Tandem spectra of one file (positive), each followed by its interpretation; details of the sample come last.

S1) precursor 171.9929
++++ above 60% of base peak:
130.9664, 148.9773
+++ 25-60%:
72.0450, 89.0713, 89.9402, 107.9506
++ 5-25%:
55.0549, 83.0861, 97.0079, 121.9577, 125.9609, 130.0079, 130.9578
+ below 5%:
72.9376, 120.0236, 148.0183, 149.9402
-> Likely inorganic or metal-containing ion. Confidence 0.80. Retention 218 s.

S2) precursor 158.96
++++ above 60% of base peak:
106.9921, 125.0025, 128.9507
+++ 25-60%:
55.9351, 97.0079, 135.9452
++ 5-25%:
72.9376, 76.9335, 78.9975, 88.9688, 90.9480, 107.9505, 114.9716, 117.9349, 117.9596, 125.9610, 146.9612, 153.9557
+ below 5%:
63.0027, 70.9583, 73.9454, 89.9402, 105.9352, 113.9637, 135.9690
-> Likely inorganic or metal-containing ion. Confidence 0.80. Retention 217 s.

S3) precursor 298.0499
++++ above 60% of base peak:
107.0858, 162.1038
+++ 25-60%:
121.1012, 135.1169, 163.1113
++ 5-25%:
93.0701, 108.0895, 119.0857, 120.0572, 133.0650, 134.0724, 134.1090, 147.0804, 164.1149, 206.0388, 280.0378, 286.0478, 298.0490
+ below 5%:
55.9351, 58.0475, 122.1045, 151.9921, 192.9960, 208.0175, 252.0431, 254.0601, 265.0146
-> Low-mass fragments fit 119.0857 C9H11+, 107.0858 C8H11+, 93.0701 C7H9+. Retention 223 s.

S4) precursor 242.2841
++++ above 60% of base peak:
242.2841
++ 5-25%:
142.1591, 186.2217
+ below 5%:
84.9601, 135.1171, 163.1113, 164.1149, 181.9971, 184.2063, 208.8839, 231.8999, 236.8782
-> Low-mass fragments fit 142.1591 C9H20N+. Retention 222 s.

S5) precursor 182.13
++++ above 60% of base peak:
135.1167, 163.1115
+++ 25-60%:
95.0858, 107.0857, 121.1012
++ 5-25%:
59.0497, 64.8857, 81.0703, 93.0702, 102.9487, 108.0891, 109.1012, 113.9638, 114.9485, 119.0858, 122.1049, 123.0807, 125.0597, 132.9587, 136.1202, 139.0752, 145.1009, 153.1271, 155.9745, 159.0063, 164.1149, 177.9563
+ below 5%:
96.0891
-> Low-mass fragments fit 135.1167 C10H15+, 125.0597 C7H9O2+, 123.0807 C8H11O+, 109.1012 C8H13+, 107.0857 C8H11+, 95.0858 C7H11+, 93.0702 C7H9+, 81.0703 C6H9+, 59.0497 C3H7O+. Retention 225 s.

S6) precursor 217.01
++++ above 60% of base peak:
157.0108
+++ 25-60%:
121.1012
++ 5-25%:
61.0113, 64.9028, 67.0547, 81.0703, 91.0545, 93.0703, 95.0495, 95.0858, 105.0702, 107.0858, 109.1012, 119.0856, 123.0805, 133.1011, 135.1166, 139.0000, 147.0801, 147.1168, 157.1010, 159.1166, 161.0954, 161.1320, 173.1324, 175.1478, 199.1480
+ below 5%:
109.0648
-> Unassigned. Retention 220 s.

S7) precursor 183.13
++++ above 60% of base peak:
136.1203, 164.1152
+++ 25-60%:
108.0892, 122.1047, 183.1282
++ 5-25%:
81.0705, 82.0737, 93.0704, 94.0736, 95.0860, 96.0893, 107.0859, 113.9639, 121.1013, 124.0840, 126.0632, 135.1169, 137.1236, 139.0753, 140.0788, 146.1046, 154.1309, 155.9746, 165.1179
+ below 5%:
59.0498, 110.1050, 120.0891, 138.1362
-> Unknown. Retention 222 s.

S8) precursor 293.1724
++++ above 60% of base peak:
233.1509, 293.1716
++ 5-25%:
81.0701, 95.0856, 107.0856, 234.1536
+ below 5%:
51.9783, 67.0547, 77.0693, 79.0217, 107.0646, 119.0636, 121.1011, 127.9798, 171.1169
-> Low-mass fragments fit 107.0856 C8H11+, 95.0856 C7H11+, 81.0701 C6H9+, 67.0547 C5H7+. Retention 213 s.

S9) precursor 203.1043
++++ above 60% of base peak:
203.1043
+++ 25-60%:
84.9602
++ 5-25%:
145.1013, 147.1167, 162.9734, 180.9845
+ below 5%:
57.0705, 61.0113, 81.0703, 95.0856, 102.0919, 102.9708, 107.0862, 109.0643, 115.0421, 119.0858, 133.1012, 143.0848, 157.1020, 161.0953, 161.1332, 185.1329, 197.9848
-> Low-mass fragments fit 147.1167 C11H15+, 119.0858 C9H11+, 107.0862 C8H11+, 57.0705 C4H9+. Retention 221 s.

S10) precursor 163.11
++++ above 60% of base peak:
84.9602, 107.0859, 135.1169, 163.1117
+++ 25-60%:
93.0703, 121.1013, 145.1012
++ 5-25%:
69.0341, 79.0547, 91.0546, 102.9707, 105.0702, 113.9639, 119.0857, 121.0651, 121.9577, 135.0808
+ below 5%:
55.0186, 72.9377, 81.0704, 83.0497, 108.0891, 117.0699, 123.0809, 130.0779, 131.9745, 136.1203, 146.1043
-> Low-mass fragments fit 145.1012 C11H13+, 135.1169 C10H15+, 119.0857 C9H11+, 107.0859 C8H11+, 105.0702 C8H9+, 93.0703 C7H9+, 91.0546 C7H7+, 69.0341 C4H5O+. Retention 222 s.

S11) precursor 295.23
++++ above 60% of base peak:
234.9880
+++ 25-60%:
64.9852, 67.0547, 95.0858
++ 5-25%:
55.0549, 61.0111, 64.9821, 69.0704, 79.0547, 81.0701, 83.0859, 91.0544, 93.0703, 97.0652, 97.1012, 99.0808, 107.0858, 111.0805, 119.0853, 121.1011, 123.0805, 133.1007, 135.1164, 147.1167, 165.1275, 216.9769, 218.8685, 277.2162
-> Low-mass fragments fit 95.0858 C7H11+, 93.0703 C7H9+, 91.0544 C7H7+, 83.0859 C6H11+, 81.0701 C6H9+, 79.0547 C6H7+, 69.0704 C5H9+, 67.0547 C5H7+, 55.0549 C4H7+. Retention 213 s.

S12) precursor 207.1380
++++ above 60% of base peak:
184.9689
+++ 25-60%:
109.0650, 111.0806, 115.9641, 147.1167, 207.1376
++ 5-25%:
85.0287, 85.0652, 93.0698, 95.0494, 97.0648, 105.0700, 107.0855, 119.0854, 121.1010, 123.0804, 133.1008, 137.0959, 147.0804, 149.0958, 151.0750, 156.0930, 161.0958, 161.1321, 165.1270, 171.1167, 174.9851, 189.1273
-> Low-mass fragments fit 161.1321 C12H17+, 147.1167 C11H15+, 133.1008 C10H13+, 119.0854 C9H11+, 111.0806 C7H11O+, 109.0650 C7H9O+, 107.0855 C8H11+, 105.0700 C8H9+, 97.0648 C6H9O+, 95.0494 C6H7O+, 93.0698 C7H9+, 85.0652 C5H9O+, 85.0287 C4H5O2+. Retention 211 s.

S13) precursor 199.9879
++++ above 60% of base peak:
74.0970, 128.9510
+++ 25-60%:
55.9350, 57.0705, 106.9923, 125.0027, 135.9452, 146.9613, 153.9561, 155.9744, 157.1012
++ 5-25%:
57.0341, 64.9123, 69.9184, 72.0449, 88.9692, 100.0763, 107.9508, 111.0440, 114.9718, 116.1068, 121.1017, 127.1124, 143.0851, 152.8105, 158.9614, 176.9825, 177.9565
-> Probably not a sample metabolite as such: iron adduct ion, FeC5H8N2O3+. Confidence 0.96. Retention 223 s.

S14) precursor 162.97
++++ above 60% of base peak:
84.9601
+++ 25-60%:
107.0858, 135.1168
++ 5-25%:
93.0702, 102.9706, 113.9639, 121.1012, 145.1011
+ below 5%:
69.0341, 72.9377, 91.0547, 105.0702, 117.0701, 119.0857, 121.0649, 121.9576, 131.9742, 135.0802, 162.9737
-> No annotation. Retention 223 s.

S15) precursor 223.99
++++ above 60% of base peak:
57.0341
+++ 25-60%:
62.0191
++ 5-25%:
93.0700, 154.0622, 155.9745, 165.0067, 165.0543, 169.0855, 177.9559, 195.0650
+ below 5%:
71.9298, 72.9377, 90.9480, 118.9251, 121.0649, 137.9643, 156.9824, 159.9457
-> Likely inorganic or metal-containing ion. This scan alone may not settle the call. Confidence 0.78. Retention 218 s.

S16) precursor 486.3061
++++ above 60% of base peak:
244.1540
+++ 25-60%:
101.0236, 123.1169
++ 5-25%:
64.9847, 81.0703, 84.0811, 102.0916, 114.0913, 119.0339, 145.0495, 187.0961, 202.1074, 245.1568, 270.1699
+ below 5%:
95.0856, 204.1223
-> Low-mass fragments fit 123.1169 C9H15+, 114.0913 C6H12NO+, 102.0916 C5H12NO+, 101.0236 C4H5O3+, 84.0811 C5H10N+, 81.0703 C6H9+. Retention 210 s.

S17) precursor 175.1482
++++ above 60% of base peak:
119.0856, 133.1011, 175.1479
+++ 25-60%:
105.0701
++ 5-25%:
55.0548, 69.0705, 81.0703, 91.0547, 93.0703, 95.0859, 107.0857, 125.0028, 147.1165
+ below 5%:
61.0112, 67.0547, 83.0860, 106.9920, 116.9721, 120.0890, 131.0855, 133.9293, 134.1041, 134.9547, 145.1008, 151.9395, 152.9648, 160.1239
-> Low-mass fragments fit 147.1165 C11H15+, 133.1011 C10H13+, 119.0856 C9H11+, 107.0857 C8H11+, 105.0701 C8H9+, 95.0859 C7H11+, 93.0703 C7H9+, 91.0547 C7H7+, 81.0703 C6H9+, 69.0705 C5H9+, 55.0548 C4H7+. Retention 220 s.

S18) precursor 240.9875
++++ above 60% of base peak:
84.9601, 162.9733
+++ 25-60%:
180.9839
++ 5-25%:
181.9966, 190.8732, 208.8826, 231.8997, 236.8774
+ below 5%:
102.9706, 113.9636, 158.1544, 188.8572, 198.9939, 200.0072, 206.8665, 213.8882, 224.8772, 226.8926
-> Likely inorganic or metal-containing ion. Confidence 0.80. Retention 226 s.

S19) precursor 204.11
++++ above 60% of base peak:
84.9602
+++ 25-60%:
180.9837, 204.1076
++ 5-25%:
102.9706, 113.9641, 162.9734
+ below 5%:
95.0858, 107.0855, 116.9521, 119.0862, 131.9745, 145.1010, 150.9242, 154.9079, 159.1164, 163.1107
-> Best ion formula, uncertain: C13H15O2+. What was isolated is the M+1 isotope of that ion. Retention 222 s.

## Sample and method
Source: Euphorbiaceae
Mass spectrometer: Q-Exactive Plus
Preparation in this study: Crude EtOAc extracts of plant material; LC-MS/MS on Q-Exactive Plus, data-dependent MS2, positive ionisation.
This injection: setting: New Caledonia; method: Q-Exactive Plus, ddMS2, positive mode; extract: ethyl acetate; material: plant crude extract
Data set: New Caledonian Euphorbiaceae part2
